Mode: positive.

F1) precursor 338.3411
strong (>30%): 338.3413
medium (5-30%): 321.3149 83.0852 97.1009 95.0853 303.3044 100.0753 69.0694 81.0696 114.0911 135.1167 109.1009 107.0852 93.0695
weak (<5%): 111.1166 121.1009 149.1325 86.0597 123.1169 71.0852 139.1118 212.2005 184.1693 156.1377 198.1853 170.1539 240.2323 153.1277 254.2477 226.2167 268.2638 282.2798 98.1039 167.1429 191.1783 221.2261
Ion C22H44NO+, likely [M+H]+ of C22H43NO; structure open. Likely class: Fatty Acyls. Eluted at 1135 s.
Annotated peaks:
338.3413: precursor
321.3149: C22H41O+ (loss of NH3)
303.3044: C22H39+ (loss of H2O + NH3)
282.2798: C18H36NO+ (loss of C4H8)
268.2638: C17H34NO+ (loss of C5H10)
254.2477: C16H32NO+ (loss of C6H12)
240.2323: C15H30NO+ (loss of C7H14)
226.2167: C14H28NO+ (loss of C8H16)
212.2005: C13H26NO+ (loss of C9H18)
198.1853: C12H24NO+ (loss of C10H20)
184.1693: C11H22NO+ (loss of C11H22)
170.1539: C10H20NO+ (loss of C12H24)
167.1429: C11H19O+ (loss of C11H25N)
156.1377: C9H18NO+ (loss of C13H26)
153.1277: C10H17O+ (loss of C12H27N)
149.1325: C11H17+ (loss of C11H27NO)
139.1118: C9H15O+ (loss of C13H29N)
135.1167: C10H15+
123.1169: C9H15+
121.1009: C9H13+
114.0911: C6H12NO+
111.1166: C8H15+
109.1009: C8H13+
107.0852: C8H11+
100.0753: C5H10NO+
97.1009: C7H13+
95.0853: C7H11+
93.0695: C7H9+
86.0597: C4H8NO+
83.0852: C6H11+
81.0696: C6H9+
71.0852: C5H11+
69.0694: C5H9+

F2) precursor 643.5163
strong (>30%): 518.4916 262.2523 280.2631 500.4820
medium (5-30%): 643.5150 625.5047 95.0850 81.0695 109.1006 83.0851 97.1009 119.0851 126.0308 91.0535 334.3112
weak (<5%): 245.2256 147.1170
Ion C36H72N2O5P+, likely [M+H]+ of C36H71N2O5P; structure open. Eluted at 1170 s.
Chance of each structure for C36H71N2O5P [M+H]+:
CCCCCCCCCC=CCCC=CC(O)C(COP(=O)(O)CCN)NC(=O)CCCCCCCCCCCCCCC 57%
something else 43%
Annotated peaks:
643.5150: precursor
625.5047: C36H70N2O4P+ (loss of H2O)
518.4916: C34H64NO2+ (loss of C2H8NO3P)
500.4820: C34H62NO+ (loss of C2H10NO4P)
334.3112: C22H40NO+
280.2631: C18H34NO+
262.2523: C18H32N+
245.2256: C18H29+
126.0308: C2H9NO3P+
119.0851: C9H11+
109.1006: C8H13+
97.1009: C7H13+
95.0850: C7H11+
91.0535: C7H7+
83.0851: C6H11+
81.0695: C6H9+

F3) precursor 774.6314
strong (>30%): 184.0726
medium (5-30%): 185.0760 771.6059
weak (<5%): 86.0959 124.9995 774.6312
Probably PC O-36:2, C44H86NO7P, as [M+H]+. What was isolated is the M+2 isotope of that ion. Eluted at 1183 s.

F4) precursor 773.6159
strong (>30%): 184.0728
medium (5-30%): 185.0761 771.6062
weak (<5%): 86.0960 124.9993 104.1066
Probably SM 38:2;O3, C43H85N2O7P, as [M+H]+. Eluted at 1185 s.
Annotated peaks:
86.0960: C5H12N+

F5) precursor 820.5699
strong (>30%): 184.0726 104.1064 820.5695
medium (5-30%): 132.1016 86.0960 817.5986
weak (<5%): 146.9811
Small ions: 104.1064 C5H14NO+, 86.0960 C5H12N+. No confident formula. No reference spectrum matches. Eluted at 1197 s.

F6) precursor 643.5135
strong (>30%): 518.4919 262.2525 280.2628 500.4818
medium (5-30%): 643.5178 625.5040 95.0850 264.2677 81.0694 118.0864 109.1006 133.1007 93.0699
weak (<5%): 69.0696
Ion C36H72N2O5P+, likely [M+H]+ of C36H71N2O5P; structure open. Eluted at 1204 s.
Chance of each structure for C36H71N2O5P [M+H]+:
CCCCCCCCCC=CCCC=CC(O)C(COP(=O)(O)CCN)NC(=O)CCCCCCCCCCCCCCC 57%
something else 43%
Annotated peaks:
643.5178: precursor
625.5040: C36H70N2O4P+ (loss of H2O)
518.4919: C34H64NO2+ (loss of C2H8NO3P)
500.4818: C34H62NO+ (loss of C2H10NO4P)
280.2628: C18H34NO+
264.2677: C18H34N+
262.2525: C18H32N+
133.1007: C10H13+
118.0864: C5H12NO2+
109.1006: C8H13+
95.0850: C7H11+
93.0699: C7H9+
81.0694: C6H9+

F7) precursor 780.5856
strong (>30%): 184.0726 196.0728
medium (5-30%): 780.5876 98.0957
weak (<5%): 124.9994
Tentative composition C45H83NO7P+. Eluted at 1214 s.
Annotated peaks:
780.5876: precursor
196.0728: C6H15NO4P+
98.0957: C6H12N+

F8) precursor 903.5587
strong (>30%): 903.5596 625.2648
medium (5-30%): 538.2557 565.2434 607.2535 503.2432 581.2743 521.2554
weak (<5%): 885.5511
[M+H]+ of C55H74N4O7; a weak lead is C=Cc1c(C)c2cc3nc(c4c5nc(cc6[nH]c(cc1[nH]2)c(C)c6CC)C(C)=C5C(=O)OC4(O)C(=O)OC)C(CCC(=O)OCC=C(C)CCCC(C)CCCC(C)CCCC(C)C)C3C or something close to it. Likely class: Tetrapyrroles and derivatives. Eluted at 1218 s.
Chance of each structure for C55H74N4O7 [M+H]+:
C=Cc1c(C)c2cc3nc(c4c5nc(cc6[nH]c(cc1[nH]2)c(C)c6CC)C(C)=C5C(=O)OC4(O)C(=O)OC)C(CCC(=O)OCC=C(C)CCCC(C)CCCC(C)CCCC(C)C)C3C 60%
something else 40%
Annotated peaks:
903.5596: precursor
885.5511: C55H73N4O6+ (loss of H2O)
625.2648: C35H37N4O7+
607.2535: C35H35N4O6+
581.2743: C34H37N4O5+
565.2434: C33H33N4O5+

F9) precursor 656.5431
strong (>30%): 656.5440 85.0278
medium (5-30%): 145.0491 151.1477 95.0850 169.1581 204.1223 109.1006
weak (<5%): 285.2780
Small ions: 151.1477 C11H19+, 109.1006 C8H13+, 95.0850 C7H11+, 85.0278 C4H5O2+. No confident formula. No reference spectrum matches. Eluted at 1225 s.

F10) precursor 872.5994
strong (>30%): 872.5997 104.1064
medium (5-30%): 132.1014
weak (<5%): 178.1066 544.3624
Tentative composition C54H82NO8+. Eluted at 1237 s.
Annotated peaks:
872.5997: precursor
178.1066: C7H16NO4+
132.1014: C6H14NO2+
104.1064: C5H14NO+

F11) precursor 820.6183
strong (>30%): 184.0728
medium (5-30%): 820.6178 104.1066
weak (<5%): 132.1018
Ion C48H87NO7P+, likely [M+H]+ of C48H86NO7P; structure open. Eluted at 1241 s.
Annotated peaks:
820.6178: precursor
104.1066: C5H14NO+

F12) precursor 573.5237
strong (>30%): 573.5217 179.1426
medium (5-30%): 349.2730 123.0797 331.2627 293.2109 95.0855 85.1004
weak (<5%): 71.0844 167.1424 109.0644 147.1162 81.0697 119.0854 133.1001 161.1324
Ranked ion formulas (unconfirmed): C38H69O3+ (100% of fragment height). Top candidate: [M+H]+ of C38H68O3. Assuming C38H69O3+: main product ions: 349.2730 C22H37O3+, 331.2627 C22H35O2+, 293.2109 C18H29O3+, 179.1426 C12H19O+, 167.1424 C11H19O+, 147.1162 C11H15+, 123.0797 C8H11O+, 109.0644 C7H9O+, 95.0855 C7H11+, 85.1004 C6H13+, 71.0844 C5H11+. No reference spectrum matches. Eluted at 1248 s.

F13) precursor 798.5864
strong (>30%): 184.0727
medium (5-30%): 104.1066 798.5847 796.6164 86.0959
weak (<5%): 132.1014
Small ions: 104.1066 C5H14NO+, 86.0959 C5H12N+. No confident formula. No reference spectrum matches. Eluted at 1248 s.

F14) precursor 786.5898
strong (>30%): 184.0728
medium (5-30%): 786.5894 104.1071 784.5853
Tentatively the lipid PC 36:3 (C44H82NO8P, [M+H]+). What was isolated is the M+2 isotope of that ion. Eluted at 1266 s.

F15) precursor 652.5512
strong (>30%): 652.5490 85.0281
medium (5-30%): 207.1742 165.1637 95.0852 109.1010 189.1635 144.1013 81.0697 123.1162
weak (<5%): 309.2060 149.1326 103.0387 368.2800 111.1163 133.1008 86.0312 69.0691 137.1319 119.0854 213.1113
Ion C39H74NO6+, likely [M]+ of C39H74NO6; structure open. This scan alone may not settle the call. Eluted at 1268 s.
Annotated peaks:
652.5490: precursor
368.2800: C21H38NO4+
309.2060: C18H29O4+
207.1742: C14H23O+
189.1635: C14H21+
165.1637: C12H21+
149.1326: C11H17+
144.1013: C7H14NO2+
133.1008: C10H13+
123.1162: C9H15+
111.1163: C8H15+
109.1010: C8H13+
103.0387: C4H7O3+
95.0852: C7H11+
85.0281: C4H5O2+
81.0697: C6H9+

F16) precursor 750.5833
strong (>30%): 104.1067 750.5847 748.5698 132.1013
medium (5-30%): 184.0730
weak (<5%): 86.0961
Ion C44H80NO8+, likely [M+H]+ of C44H79NO8; structure open. Likely class: Glycerolipids. Eluted at 1272 s.
Annotated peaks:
750.5847: precursor
132.1013: C6H14NO2+
104.1067: C5H14NO+

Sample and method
Organism: Orbicella faveolata
Instrument: impact II
Preparation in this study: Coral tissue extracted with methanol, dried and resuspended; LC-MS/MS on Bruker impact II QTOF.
Setting: ECA
Time: Fall
Health: healthy (SCTLD absent)
Material: coral tissue extract
Title: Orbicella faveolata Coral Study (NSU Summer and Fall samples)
